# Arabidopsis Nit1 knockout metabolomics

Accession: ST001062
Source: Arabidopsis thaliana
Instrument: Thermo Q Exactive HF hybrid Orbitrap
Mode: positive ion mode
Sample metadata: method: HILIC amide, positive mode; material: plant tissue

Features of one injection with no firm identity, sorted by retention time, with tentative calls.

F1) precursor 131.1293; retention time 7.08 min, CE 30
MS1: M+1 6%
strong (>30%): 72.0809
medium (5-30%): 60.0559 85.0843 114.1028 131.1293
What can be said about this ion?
[M+H]+ of C5H14N4; probably Agmatine, N=C(N)NCCCCN or a near isomer. Estimated probability 0.87.
Fragment ions: 72.0809: C4H10N+ (CH5N3 lost); 114.1028: C5H12N3+ (NH3 lost); 131.1293: C5H15N4+ precursor
Ranked candidates for C5H14N4 [M+H]+: Agmatine, N=C(N)NCCCCN (0.47); none of these (0.53)

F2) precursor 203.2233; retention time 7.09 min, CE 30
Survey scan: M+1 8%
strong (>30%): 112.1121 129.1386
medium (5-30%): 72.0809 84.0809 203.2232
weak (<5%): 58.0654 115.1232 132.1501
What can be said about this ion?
C10H27N4+; most likely C10H26N4 as [M+H]+. No structure assigned. Estimated probability 1.00.
Fragment ions: 58.0654: C3H8N+; 72.0809: C4H10N+; 84.0809: C5H10N+; 129.1386: C7H17N2+ (C3H10N2 lost); 203.2232: C10H27N4+ precursor
Ranked candidates for C10H26N4 [M+H]+: Spermine, NCCCNCCCCNCCCN (0.30); none of these (0.70)

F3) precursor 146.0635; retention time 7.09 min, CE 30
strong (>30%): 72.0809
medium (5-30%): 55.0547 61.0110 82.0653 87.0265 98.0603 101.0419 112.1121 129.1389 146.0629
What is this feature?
Tentatively 5-methylsulfinylpentyl nitrile, C[S+]([O-])CCCCC#N or a related isomer (C6H11NOS, [M+H]+). Estimated probability 0.51. The spectrum may be mixed.
Fragment ions: 55.0547: C4H7+ (C2H5NOS lost); 61.0110: C2H5S+ (C4H7NO lost); 72.0809: C4H10N+ (C2H2OS lost); 82.0653: C5H8N+ (CH4OS lost); 87.0265: C4H7S+ (C2H5NO lost); 98.0603: C5H8NO+ (CH4S lost); 101.0419: C5H9S+ (CH3NO lost); 146.0629: C6H12NOS+ precursor
Ranked candidates for C6H11NOS [M+H]+: 5-methylsulfinylpentyl nitrile, C[S+]([O-])CCCCC#N (0.38); none of these (0.62)

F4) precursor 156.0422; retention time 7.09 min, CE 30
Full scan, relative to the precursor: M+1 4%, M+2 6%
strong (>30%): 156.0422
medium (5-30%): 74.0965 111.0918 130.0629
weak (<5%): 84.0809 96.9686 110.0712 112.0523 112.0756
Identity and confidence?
No formula scored well. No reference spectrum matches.

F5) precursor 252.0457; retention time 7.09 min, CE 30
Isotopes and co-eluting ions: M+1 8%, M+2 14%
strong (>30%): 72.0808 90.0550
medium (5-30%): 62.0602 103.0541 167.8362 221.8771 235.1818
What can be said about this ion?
Formula candidates: C8H15NO4PS+ 0.17. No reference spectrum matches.

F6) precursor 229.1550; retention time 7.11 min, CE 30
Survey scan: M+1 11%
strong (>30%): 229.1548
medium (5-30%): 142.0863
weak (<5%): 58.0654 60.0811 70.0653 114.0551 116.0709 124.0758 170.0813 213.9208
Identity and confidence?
[M]+ of C11H21N2O3, probably Tmap, CC(C(=O)N1CCCC1C(=O)[O-])[N+](C)(C)C. Class: Carboxylic acids and derivatives. Estimated probability 0.71.
Fragment ions: 58.0654: C3H8N+; 60.0811: C3H10N+ protonated trimethylamine; 70.0653: C4H8N+ pyrrolinium (proline/pyrrolidine immonium); 114.0551: C5H8NO2+; 116.0709: C5H10NO2+; 124.0758: C7H10NO+; 142.0863: C7H12NO2+ (C4H9NO lost); 170.0813: C8H12NO3+ (C3H9N lost); 229.1548: C11H21N2O3+ precursor
Ranked candidates for C11H20N2O3 [M]+: Tmap, CC(C(=O)N1CCCC1C(=O)[O-])[N+](C)(C)C (0.71); none of these (0.29)

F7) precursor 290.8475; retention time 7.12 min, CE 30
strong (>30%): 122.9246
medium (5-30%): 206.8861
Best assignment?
Reads as inorganic or metal-containing ion. This scan alone may not settle the call. Estimated probability 0.78.

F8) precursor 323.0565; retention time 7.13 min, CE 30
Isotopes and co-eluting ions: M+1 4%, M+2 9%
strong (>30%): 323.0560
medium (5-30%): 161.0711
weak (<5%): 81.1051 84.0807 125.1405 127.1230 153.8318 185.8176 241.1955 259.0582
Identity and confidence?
Small ions: 84.0807 C5H10N+. Commonly read as 84.0807 (lysine or pipecolate immonium), though other structures fit. No formula scored well. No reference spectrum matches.

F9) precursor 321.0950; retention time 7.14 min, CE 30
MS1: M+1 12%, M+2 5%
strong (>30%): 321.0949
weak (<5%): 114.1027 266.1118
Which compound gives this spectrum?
Ion formula probably C11H22KO8+. Another ion of the same compound would help confirm this.

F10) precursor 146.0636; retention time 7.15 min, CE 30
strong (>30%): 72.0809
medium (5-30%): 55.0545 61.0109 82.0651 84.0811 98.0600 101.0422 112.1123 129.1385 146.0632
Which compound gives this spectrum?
C6H12NOS+; most likely C6H11NOS as [M+H]+. No structure assigned. Estimated probability 0.88. The spectrum may be mixed.
Fragment ions: 55.0545: C4H7+ (C2H5NOS lost); 61.0109: C2H5S+ (C4H7NO lost); 72.0809: C4H10N+ (C2H2OS lost); 82.0651: C5H8N+ (CH4OS lost); 84.0811: C5H10N+ (CH2OS lost); 98.0600: C5H8NO+ (CH4S lost); 101.0422: C5H9S+ (CH3NO lost); 146.0632: C6H12NOS+ precursor
Ranked candidates for C6H11NOS [M+H]+: 2-propan-2-yl-1,3-thiazolidin-4-one, CC(C)C1NC(=O)CS1 (0.07); 6,6-dimethylthiomorpholin-3-one, CC1(C)CNC(=O)CS1 (0.05); 2-propyl-1,3-thiazolidin-4-one, CCCC1NC(=O)CS1 (0.04); none of these (0.84)

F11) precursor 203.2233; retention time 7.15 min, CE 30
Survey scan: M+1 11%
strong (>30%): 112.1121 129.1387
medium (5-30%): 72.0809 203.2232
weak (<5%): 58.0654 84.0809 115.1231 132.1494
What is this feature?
C10H27N4+; most likely C10H26N4 as [M+H]+. No structure assigned. Estimated probability 0.99.
Fragment ions: 72.0809: C4H10N+; 84.0809: C5H10N+; 129.1387: C7H17N2+ (C3H10N2 lost); 203.2232: C10H27N4+ precursor
Ranked candidates for C10H26N4 [M+H]+: Spermine, NCCCNCCCCNCCCN (0.30); none of these (0.70)

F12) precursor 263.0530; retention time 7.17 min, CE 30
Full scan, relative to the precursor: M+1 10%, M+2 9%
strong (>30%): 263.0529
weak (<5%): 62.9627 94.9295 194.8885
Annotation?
Ion formula probably C6H16O9P+.

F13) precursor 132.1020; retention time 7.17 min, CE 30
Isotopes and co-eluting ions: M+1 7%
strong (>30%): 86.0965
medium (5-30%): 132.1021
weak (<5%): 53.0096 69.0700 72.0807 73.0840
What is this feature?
Tentatively Leucine, CC(C)CC(N)C(=O)O or a related isomer (C6H13NO2, [M+H]+). Estimated probability 0.55.
Fragment ions: 69.0700: C5H9+ (CH5NO2 lost); 72.0807: C4H10N+ (C2H4O2 lost); 86.0965: C5H12N+ (CH2O2 lost); 132.1021: C6H14NO2+ precursor
Ranked candidates for C6H13NO2 [M+H]+: Leucine, CC(C)CC(N)C(=O)O (0.55); Isoleucine, CCC(C)C(N)C(=O)O (0.09); none of these (0.36)

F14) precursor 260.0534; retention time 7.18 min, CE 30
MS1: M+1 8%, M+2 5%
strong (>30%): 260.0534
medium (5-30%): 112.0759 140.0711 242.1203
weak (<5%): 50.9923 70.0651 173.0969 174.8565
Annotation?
Composition C11H11NNaO5+; not identified further. Another ion of the same compound would help confirm this.

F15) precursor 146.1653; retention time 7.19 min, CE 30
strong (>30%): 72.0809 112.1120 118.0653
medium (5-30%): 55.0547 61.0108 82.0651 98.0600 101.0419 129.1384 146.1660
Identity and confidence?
Composition C7H20N3+; not identified further. This scan alone may not settle the call. The spectrum may be mixed.
